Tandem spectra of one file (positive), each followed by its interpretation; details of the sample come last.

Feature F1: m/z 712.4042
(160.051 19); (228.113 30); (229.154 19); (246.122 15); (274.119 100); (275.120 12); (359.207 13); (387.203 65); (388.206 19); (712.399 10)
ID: No formula scored well. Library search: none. tR 3.1 min.

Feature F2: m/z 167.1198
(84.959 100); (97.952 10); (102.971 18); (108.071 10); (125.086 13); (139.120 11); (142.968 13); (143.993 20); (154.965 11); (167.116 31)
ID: Best ion formula, uncertain: C9H15N2O+. A better scan would help confirm this. Some main peaks are unassigned, so the spectrum may be mixed. tR 10.7 min.

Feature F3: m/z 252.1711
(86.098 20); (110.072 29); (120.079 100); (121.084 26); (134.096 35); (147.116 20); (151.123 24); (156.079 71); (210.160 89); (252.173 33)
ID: Mass differences fit C2H2O to 210.160. Low-mass fragments fit 86.098 C5H12N+. Formula candidates: C13H22N3O2+, score 0.42. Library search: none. tR 1.8 min.

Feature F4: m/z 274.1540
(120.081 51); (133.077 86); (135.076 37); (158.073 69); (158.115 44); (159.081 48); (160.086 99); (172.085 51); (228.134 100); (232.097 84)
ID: No formula scored well. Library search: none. tR 3.3 min.

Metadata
Organism: Escherichia coli
Instrument: maXis 4G
Study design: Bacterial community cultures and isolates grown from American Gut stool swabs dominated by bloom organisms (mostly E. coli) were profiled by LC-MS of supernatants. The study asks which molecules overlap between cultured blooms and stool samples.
Material: culture supernatant
Medium: tryptic soy broth
Extract: solid-phase extraction, methanol eluate
Title: AMG Bloom Attack
Tags: bacteria, cultures, bloom
